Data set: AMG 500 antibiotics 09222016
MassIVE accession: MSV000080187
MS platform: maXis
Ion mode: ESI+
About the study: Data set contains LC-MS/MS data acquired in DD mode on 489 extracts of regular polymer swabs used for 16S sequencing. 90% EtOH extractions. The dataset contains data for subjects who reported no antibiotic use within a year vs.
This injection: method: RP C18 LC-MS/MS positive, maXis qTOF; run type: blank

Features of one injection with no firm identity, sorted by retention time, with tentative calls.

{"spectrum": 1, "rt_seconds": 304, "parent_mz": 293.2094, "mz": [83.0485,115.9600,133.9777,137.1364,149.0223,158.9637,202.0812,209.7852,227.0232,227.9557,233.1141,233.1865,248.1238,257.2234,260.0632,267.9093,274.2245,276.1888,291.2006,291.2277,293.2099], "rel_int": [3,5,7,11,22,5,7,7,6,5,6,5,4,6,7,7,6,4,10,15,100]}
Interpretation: Best ion formula, uncertain: C16H30NaO3+. Another ion of the same compound would help confirm this.

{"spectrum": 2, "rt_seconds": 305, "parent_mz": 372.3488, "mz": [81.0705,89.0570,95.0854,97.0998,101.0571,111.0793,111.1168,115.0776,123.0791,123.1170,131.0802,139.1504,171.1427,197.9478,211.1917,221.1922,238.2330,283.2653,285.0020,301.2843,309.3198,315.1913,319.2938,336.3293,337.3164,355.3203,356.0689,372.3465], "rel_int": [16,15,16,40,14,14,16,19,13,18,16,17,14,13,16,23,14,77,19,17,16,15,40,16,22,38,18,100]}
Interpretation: Losses from the precursor: NH3 to 355.3203. Best ion formula, uncertain: C22H46NO3+.

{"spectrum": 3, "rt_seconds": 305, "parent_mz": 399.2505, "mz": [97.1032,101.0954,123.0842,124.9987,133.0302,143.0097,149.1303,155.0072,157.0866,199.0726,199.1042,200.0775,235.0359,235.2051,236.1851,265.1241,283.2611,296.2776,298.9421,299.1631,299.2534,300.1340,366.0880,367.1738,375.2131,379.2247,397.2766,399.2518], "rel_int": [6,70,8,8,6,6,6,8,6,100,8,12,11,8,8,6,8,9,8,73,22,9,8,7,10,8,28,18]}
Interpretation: Peaks explained: 299.1631 C12H28O6P+, 235.2051 C16H27O+, 199.0726 C6H16O5P+, 157.0866 C8H13O3+, 124.9987 C2H6O4P+, 101.0954 C6H13O+. [M+H]+ of C18H39O7P; best candidate, uncertain: Tri(butoxyethyl)phosphate, CCCCOCCOP(=O)(OCCOCCCC)OCCOCCCC. Class: Organic phosphoric acids and derivatives. (p = 0.57).
Ranked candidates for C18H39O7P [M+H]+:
Tri(butoxyethyl)phosphate, CCCCOCCOP(=O)(OCCOCCCC)OCCOCCCC, p=66%
tris[1-(2-methylpropoxy)ethyl] phosphate, CC(C)COC(C)OP(=O)(OC(C)OCC(C)C)OC(C)OCC(C)C, p=6%
not listed, p=28%

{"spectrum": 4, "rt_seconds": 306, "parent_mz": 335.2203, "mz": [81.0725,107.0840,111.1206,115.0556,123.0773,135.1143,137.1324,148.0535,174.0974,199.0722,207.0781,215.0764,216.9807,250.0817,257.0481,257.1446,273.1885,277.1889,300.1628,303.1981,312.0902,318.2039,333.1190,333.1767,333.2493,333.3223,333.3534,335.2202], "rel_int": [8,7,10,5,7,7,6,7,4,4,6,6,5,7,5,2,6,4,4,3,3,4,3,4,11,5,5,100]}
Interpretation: Best ion formula, uncertain: C18H32NaO4+. Another ion of the same compound would help confirm this.

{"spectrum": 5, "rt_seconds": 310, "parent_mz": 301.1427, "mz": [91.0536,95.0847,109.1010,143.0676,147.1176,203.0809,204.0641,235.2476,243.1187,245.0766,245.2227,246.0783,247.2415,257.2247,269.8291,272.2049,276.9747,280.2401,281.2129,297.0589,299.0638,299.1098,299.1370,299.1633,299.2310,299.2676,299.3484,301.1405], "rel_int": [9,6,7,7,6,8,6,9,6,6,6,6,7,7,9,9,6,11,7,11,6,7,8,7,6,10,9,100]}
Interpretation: Ion formula C16H22NaO4+; adduct and structure open. Another ion of the same compound would help confirm this.

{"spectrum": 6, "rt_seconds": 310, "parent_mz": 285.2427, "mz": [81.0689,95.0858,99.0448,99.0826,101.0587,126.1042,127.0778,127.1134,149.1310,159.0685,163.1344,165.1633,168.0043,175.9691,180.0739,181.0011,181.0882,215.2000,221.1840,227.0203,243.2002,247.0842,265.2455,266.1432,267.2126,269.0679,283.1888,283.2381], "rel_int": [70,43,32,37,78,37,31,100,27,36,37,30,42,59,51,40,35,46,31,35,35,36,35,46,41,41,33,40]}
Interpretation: Peaks explained: 101.0587 C5H9O2+, 81.0689 C6H9+. Best ion formula, uncertain: C17H33O3+.

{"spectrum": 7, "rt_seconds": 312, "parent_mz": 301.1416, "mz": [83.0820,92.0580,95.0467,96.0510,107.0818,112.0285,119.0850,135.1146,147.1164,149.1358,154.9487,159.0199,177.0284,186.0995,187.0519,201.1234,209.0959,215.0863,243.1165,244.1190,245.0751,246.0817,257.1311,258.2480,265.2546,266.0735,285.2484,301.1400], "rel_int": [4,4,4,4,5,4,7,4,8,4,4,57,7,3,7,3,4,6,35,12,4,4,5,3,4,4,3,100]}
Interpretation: [M+Na]+ of C16H22O4; a weak lead is Dibutyl phthalate, CCCCOC(=O)c1ccccc1C(=O)OCCCC or something close to it. (p = 0.59).
Ranked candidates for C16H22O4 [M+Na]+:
Dibutyl phthalate, CCCCOC(=O)c1ccccc1C(=O)OCCCC, p=59%
not listed, p=41%

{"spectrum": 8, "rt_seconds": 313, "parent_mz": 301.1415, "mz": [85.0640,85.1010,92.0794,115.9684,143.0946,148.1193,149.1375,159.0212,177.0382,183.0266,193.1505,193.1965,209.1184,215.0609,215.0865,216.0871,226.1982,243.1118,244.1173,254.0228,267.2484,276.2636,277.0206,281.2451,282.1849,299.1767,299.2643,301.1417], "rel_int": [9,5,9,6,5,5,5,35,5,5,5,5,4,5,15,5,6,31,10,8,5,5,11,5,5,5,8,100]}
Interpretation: Peaks explained: 209.1184 C12H17O3+, 85.1010 C6H13+, 85.0640 C5H9O+. Best ion formula, uncertain: C16H22NaO4+.

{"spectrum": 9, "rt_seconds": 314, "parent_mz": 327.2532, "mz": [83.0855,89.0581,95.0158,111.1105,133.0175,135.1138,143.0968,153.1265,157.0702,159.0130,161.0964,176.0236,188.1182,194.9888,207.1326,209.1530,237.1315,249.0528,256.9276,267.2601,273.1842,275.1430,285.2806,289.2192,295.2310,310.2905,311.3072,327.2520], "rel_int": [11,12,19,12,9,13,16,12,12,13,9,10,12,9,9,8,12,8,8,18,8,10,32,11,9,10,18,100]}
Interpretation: Best ion formula, uncertain: C19H35O4+. This scan alone may not settle the call. Much of the strong signal is not assigned to this ion.

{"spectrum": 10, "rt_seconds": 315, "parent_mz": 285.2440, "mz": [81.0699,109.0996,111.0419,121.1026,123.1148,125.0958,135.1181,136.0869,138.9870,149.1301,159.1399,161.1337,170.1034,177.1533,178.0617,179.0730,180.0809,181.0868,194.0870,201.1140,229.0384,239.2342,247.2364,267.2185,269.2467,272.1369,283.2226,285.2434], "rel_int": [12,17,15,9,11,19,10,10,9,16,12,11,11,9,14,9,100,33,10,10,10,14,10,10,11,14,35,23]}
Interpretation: Best ion formula, uncertain: C17H33O3+. This scan alone may not settle the call. Much of the strong signal is not assigned to this ion.

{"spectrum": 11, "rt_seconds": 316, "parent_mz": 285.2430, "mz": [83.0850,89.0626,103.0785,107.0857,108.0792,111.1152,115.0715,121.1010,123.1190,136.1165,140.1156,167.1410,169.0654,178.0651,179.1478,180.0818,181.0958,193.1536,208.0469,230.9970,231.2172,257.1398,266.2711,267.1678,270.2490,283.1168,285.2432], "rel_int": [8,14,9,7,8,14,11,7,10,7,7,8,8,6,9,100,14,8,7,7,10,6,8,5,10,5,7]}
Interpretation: Best ion formula, uncertain: C17H33O3+. This scan alone may not settle the call. Much of the strong signal is not assigned to this ion.

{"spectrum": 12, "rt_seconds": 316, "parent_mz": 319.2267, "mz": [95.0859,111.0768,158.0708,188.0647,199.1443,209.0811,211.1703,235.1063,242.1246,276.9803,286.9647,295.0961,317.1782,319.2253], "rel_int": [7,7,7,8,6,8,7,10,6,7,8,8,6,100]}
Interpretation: Best ion formula, uncertain: C18H32NaO3+. Another ion of the same compound would help confirm this.

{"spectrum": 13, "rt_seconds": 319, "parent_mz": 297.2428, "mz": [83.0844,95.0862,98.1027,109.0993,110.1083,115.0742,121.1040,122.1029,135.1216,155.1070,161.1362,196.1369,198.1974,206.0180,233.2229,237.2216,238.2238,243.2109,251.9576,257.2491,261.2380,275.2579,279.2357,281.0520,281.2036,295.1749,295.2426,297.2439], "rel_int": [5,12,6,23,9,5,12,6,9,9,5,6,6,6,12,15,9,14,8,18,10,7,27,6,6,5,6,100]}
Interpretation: Losses from the precursor: 3 H2O to 243.2109, C2H4O2 to 237.2216. Ion formula C18H33O3+; adduct and structure open.

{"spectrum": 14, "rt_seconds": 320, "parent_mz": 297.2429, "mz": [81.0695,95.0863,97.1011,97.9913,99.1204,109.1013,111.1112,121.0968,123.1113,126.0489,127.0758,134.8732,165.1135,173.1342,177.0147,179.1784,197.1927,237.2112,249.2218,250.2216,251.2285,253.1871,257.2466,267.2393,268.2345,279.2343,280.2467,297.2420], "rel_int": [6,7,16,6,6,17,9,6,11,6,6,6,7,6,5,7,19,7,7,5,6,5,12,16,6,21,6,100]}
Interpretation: Main product ions: 249.2218 C17H29O+, 109.1013 C8H13+, 97.1011 C7H13+. Ion formula C18H33O3+; adduct and structure open.

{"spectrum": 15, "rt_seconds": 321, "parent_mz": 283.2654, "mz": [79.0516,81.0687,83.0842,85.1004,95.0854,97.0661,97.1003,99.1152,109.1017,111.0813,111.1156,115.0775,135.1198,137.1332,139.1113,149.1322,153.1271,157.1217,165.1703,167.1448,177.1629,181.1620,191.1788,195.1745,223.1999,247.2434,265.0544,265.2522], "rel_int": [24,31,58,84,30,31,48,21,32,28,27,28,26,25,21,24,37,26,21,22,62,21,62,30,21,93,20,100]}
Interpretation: Losses from the precursor: 2 H2O to 247.2434. Best ion formula, uncertain: C18H35O2+. This scan alone may not settle the call.

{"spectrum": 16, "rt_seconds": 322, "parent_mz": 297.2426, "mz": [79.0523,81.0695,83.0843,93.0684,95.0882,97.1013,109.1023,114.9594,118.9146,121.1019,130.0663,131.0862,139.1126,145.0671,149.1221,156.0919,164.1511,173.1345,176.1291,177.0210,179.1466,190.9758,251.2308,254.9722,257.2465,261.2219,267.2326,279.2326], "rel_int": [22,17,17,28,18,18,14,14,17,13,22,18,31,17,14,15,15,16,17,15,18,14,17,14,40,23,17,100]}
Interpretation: Losses from the precursor: H2O to 279.2326, CH2O to 267.2326, 2 H2O to 261.2219. Main product ions: 279.2326 C18H31O2+, 139.1126 C9H15O+. Ion formula C18H33O3+; adduct and structure open.

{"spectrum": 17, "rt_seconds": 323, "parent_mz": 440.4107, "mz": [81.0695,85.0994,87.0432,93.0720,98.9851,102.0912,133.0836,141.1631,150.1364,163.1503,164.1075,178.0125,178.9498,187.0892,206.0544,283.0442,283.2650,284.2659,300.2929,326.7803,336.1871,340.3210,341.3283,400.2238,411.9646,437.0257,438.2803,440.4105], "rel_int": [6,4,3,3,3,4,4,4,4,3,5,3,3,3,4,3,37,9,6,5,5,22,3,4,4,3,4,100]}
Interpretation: Best ion formula, uncertain: C27H54NO3+.

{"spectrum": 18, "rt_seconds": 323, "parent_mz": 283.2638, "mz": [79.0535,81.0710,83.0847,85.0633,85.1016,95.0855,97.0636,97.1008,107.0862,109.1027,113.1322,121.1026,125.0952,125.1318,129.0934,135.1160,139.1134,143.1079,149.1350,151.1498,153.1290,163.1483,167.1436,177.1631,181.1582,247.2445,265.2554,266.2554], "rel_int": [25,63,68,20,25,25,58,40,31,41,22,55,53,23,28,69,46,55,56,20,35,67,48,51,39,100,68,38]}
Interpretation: Ion formula C18H35O2+; adduct and structure open. This scan alone may not settle the call.

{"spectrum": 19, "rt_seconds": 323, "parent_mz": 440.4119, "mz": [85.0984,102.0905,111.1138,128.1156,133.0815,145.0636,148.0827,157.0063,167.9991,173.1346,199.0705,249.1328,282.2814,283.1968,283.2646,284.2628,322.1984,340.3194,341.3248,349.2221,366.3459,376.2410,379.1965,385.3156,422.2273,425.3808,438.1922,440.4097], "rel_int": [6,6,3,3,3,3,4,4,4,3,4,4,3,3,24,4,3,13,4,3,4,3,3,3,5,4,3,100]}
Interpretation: Best ion formula, uncertain: C27H54NO3+. This scan alone may not settle the call.
